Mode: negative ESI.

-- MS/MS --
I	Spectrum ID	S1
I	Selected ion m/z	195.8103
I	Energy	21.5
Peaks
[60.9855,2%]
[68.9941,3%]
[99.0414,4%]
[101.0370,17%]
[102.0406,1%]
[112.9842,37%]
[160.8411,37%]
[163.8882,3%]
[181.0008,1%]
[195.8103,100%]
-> Likely inorganic or metal-containing ion. RT = 2183 s

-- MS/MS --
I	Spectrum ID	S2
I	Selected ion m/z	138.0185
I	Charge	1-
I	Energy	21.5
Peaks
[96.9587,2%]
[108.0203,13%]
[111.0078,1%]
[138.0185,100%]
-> Likely inorganic or metal-containing ion. A better scan would help confirm this. RT = 2183 s

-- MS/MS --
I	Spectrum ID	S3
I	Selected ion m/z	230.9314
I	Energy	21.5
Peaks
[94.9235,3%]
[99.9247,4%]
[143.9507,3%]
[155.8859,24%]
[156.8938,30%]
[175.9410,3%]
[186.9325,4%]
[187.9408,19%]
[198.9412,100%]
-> Likely inorganic or metal-containing ion. RT = 2184 s

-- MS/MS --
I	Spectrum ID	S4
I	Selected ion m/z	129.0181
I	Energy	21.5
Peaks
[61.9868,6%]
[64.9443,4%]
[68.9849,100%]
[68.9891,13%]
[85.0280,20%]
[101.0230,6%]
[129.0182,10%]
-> Likely inorganic or metal-containing ion. A better scan would help confirm this. The spectrum may be mixed. RT = 2184 s

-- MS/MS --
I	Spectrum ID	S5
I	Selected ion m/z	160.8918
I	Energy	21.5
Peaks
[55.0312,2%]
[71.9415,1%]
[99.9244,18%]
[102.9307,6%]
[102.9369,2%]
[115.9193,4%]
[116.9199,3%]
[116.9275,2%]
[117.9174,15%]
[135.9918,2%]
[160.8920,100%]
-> Likely inorganic or metal-containing ion. The spectrum may be mixed. RT = 2184 s

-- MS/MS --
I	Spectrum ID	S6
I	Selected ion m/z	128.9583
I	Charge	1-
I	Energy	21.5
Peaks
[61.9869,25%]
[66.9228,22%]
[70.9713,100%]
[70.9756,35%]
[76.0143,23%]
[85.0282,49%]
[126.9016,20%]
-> Likely inorganic or metal-containing ion. The spectrum may be mixed. RT = 2185 s

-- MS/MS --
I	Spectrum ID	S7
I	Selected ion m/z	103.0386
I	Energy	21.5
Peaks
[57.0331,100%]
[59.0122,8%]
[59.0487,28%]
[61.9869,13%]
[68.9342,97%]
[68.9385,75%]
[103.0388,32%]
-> Losses from the precursor: CO2 to 59.0487, CH2O2 to 57.0331. RT = 2186 s

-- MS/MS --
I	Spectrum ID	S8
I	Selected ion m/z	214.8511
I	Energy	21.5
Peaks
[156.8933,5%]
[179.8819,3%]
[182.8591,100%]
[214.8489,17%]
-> Likely inorganic or metal-containing ion. A better scan would help confirm this. The spectrum may be mixed. RT = 2186 s

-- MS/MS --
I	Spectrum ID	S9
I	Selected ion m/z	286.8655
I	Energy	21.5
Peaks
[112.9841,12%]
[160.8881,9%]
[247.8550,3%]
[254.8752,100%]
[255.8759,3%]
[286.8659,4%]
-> Likely inorganic or metal-containing ion. A better scan would help confirm this. RT = 2186 s

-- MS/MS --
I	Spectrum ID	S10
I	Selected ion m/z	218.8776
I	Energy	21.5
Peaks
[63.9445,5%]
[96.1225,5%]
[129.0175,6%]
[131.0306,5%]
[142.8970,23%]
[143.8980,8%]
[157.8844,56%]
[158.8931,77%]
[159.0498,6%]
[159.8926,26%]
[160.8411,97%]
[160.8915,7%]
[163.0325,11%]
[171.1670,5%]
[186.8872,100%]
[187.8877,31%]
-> Likely inorganic or metal-containing ion. RT = 2187 s

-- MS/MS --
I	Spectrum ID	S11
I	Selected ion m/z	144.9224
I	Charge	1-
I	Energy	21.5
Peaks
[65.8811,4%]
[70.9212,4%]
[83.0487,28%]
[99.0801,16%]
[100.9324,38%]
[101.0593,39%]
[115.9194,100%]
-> Likely inorganic or metal-containing ion. RT = 2188 s

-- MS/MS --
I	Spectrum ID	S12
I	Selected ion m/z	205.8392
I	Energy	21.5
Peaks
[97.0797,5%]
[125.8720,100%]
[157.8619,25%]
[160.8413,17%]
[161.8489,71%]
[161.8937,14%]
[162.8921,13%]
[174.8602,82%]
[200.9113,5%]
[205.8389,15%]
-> Likely inorganic or metal-containing ion. RT = 2189 s

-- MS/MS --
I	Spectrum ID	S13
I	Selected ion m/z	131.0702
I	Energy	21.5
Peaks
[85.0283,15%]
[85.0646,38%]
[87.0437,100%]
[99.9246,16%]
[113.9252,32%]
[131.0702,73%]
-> Losses from the precursor: CH2O2 to 85.0646. The spectrum may be mixed. RT = 2189 s

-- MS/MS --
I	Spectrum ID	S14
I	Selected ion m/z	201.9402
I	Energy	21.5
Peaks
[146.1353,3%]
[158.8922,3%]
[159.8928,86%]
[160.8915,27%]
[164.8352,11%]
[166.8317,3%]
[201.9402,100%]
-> Likely inorganic or metal-containing ion. RT = 2192 s

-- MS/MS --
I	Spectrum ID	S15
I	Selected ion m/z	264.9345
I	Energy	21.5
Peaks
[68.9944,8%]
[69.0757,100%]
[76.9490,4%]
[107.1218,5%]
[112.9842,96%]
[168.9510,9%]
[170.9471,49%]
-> Likely inorganic or metal-containing ion. RT = 2192 s

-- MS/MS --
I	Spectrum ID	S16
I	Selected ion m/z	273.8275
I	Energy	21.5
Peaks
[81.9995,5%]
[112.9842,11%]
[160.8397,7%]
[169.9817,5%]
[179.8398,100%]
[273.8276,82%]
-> Likely inorganic or metal-containing ion. A better scan would help confirm this. RT = 2192 s

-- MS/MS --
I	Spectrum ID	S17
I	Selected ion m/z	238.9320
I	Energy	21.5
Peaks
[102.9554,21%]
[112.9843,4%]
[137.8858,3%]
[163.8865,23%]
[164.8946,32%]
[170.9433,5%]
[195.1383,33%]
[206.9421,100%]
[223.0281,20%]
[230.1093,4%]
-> Likely inorganic or metal-containing ion. RT = 2193 s

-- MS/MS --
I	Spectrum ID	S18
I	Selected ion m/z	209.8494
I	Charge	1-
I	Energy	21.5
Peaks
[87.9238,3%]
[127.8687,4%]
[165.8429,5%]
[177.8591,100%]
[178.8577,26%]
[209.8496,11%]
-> Likely inorganic or metal-containing ion. RT = 2193 s

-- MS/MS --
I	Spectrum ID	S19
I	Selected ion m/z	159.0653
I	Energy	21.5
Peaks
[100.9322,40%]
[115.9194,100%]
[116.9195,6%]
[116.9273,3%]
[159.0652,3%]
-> Likely inorganic or metal-containing ion. The spectrum may be mixed. RT = 2194 s

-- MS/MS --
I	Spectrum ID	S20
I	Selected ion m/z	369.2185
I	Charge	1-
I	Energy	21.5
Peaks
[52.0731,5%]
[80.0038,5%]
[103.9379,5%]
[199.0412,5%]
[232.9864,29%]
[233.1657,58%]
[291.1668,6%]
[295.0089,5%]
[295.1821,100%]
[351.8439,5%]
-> Candidate ion formulas, none certain: C22H29N2O3- (46% of fragment height). The first would be C22H30N2O3 as [M-H]-. Under C22H29N2O3-: main product ions: 295.1821 C19H23N2O-, 233.1657 C14H21N2O-. RT = 2194 s

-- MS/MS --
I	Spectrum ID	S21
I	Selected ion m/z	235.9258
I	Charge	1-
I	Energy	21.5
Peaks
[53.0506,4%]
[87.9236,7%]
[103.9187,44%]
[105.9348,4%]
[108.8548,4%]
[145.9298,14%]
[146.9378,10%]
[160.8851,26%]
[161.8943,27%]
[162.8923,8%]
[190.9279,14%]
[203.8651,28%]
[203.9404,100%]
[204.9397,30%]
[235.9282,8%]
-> Likely inorganic or metal-containing ion. RT = 2194 s

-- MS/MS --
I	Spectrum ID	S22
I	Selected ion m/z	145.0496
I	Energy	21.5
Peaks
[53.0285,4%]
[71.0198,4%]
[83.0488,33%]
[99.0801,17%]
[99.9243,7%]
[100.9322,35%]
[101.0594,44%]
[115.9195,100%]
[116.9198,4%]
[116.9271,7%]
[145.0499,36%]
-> Likely inorganic or metal-containing ion. A better scan would help confirm this. The spectrum may be mixed. RT = 2195 s

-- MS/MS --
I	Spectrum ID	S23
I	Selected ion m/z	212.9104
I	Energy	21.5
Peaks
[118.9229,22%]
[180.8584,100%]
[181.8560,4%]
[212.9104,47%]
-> Likely inorganic or metal-containing ion. The spectrum may be mixed. RT = 2195 s

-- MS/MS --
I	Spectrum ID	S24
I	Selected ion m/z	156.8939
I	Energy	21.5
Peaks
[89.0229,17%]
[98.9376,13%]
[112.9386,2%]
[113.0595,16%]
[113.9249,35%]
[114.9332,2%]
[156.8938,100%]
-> Likely inorganic or metal-containing ion. The spectrum may be mixed. RT = 2195 s

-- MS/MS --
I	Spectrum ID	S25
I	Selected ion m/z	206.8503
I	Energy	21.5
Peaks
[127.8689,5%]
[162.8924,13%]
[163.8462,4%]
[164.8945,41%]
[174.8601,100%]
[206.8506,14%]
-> Likely inorganic or metal-containing ion. The spectrum may be mixed. RT = 2197 s

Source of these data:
Source: Solanum lycopersicum
Instrument: Thermo Q Exactive Plus Orbitrap
Study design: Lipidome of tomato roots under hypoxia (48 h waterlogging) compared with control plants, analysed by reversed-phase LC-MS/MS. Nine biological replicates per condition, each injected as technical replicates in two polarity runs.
Sample metadata: extract: isopropanol/chloroform/methanol lipid extraction; treatment: control (no waterlogging); strain: Moneymaker; material: roots; method: C30 reversed phase, negative mode
Project: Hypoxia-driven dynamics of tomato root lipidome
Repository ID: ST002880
